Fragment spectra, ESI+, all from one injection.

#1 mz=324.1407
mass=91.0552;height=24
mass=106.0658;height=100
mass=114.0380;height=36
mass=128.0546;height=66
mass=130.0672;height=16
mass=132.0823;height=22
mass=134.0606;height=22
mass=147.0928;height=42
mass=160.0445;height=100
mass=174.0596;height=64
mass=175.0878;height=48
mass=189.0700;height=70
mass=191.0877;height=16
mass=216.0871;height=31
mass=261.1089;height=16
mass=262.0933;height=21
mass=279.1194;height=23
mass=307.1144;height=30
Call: [M+H]+ of C15H21N3O3S, probably CC1(C)SC(CNC(=O)C(N)c2ccccc2)NC1C(=O)O. (p = 0.77). It comes off at 1.2 min.
Annotated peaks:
  91.0552 = C7H7+ benzyl/tropylium
  106.0658 = C7H8N+
  114.0380 = C5H8NS+
  128.0546 = C6H10NS+
  130.0672 = C6H12NS+
  134.0606 = C8H8NO+
  147.0928 = C9H11N2+
  160.0445 = C6H10NO2S+
  174.0596 = C7H12NO2S+
  175.0878 = C10H11N2O+
  189.0700 = C7H13N2O2S+
  191.0877 = C12H15S+
  261.1089 = C14H17N2OS+ (CH5NO2 lost)
  279.1194 = C14H19N2O2S+ (CH3NO lost)
  307.1144 = C15H19N2O3S+ (NH3 lost)
Structure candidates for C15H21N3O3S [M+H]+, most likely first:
  CC1(C)SC(CNC(=O)C(N)c2ccccc2)NC1C(=O)O (77%)
  something else (23%)

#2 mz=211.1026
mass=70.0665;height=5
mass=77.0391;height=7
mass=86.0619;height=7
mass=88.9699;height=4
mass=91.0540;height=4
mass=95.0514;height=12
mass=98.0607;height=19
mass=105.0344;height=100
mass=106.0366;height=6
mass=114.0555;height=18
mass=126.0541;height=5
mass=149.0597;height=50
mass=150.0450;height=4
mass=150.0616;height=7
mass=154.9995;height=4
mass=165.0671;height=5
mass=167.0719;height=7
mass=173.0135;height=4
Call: By mass alone: 70.0665 C4H8N+. No confident formula. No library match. It comes off at 0.5 min.

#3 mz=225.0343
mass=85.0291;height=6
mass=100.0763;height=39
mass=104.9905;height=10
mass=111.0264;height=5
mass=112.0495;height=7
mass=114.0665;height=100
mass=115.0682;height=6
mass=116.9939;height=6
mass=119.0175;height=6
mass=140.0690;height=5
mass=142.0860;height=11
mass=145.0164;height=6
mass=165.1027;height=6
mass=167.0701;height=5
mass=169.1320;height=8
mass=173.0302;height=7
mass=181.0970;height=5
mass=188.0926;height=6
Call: By mass alone: 85.0291 C4H5O2+. Tentative formulas, best first: C6H8ClF2N4O+ 0.09. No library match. It comes off at 0.3 min.

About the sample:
Species: Homo sapiens
MS platform: maXis
Preparation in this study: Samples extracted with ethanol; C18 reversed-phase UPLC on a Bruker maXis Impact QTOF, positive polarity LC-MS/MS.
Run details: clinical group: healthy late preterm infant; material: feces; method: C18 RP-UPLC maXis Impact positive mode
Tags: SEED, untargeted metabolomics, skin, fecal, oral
